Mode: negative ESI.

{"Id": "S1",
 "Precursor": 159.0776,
 "ions": [[44.074, 89], [59.014, 87, "C2H3O2-"], [72.046, 195, "C3H6NO- (C3H5NO2 lost)"], [87.057, 139, "C3H7N2O- (C3H4O2 lost)"], [88.040, 806, "C3H6NO2- (C3H5NO lost)"], [98.061, 117, "C5H8NO- (CH3NO2 lost)"], [99.926, 131], [114.920, 116], [115.088, 536, "C5H11N2O- (CO2 lost)"], [116.929, 299], [117.133, 83], [134.839, 81], [159.078, 999, "precursor"]]}
-> [M-H]- of C6H12N2O3; probably alanyl-L-alanine, CC(N)C(=O)NC(C)C(=O)O or a near isomer. Class: Carboxylic acids and derivatives. RT 543 s. Collision energy 77.
Ranked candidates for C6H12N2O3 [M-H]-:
alanyl-L-alanine, CC(N)C(=O)NC(C)C(=O)O, p=83%
4-amino-2-(aminomethyl)-3-oxopentanoic acid, CC(N)C(=O)C(CN)C(=O)O, p=3%
something else, p=14%

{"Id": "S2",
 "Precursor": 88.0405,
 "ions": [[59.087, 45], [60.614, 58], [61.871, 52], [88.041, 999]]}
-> The ion is C3H6NO2-. This scan alone may not settle the call. RT 544 s. Collision energy 77.

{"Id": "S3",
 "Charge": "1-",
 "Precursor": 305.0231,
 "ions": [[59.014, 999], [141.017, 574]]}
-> Reads as salt cluster ion (C8H12O8Na3-). RT 544 s. Collision energy 77.

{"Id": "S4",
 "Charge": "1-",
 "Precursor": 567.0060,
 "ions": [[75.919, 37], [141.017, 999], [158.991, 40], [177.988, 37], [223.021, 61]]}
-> Reads as salt cluster ion (C12H21O16PNa5-). This scan alone may not settle the call. RT 544 s. Collision energy 77.

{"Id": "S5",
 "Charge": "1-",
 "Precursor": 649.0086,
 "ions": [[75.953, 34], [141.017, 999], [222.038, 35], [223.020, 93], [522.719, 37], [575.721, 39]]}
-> Reads as salt cluster ion (C14H24O18PNa6-). This scan alone may not settle the call. RT 544 s. Collision energy 77.

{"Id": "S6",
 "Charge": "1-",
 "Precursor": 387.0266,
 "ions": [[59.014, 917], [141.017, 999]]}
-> Reads as salt cluster ion (C10H15O10Na4-). RT 545 s. Collision energy 77.

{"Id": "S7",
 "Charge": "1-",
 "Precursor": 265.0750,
 "ions": [[59.014, 999, "C2H3O2-"], [80.075, 112], [99.178, 107], [131.768, 110], [137.416, 104], [185.708, 107], [199.545, 118]]}
-> The ion is C10H17O6S-. This scan alone may not settle the call. RT 545 s. Collision energy 77.

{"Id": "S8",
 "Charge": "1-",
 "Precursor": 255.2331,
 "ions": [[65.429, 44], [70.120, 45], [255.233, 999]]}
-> Best ion formula, uncertain: C16H31O2-. This scan alone may not settle the call. RT 545 s. Collision energy 77.

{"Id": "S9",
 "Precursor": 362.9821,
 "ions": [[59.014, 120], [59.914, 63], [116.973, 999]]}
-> Reads as salt cluster ion (C8H12O8ClNa4-). RT 545 s. Collision energy 77.

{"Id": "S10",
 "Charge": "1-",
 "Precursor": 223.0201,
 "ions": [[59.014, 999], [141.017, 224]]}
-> Reads as salt cluster ion (C6H9O6Na2-). RT 545 s. Collision energy 77.

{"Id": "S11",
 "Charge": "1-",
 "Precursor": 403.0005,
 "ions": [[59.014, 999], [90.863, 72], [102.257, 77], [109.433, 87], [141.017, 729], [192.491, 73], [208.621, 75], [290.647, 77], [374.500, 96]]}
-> Reads as salt cluster ion (C10H15O10Na3K-). This scan alone may not settle the call. RT 545 s. Collision energy 77.

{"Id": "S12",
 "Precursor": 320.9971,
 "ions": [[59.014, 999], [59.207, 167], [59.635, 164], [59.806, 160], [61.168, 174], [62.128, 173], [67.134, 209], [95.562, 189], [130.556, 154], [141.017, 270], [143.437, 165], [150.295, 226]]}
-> Reads as salt cluster ion (C8H12O8Na2K-). RT 545 s. Collision energy 77.

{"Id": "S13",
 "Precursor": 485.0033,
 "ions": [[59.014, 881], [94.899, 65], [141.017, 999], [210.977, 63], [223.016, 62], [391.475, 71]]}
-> Reads as salt cluster ion (C12H18O12Na4K-). RT 547 s. Collision energy 77.

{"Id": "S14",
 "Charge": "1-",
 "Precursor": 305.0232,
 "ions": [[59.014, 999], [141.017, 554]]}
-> Reads as salt cluster ion (C8H12O8Na3-). RT 547 s. Collision energy 77.

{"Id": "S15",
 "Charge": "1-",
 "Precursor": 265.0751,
 "ions": [[59.014, 999, "C2H3O2-"], [59.964, 105], [62.369, 100], [154.539, 118], [154.556, 118], [180.445, 104]]}
-> The ion is C10H17O6S-. This scan alone may not settle the call. RT 548 s. Collision energy 77.

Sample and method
Instrument: Thermo Orbitrap Exploris 240
Run type: pooled QC
Sample metadata: material: Bacterial cells
Project: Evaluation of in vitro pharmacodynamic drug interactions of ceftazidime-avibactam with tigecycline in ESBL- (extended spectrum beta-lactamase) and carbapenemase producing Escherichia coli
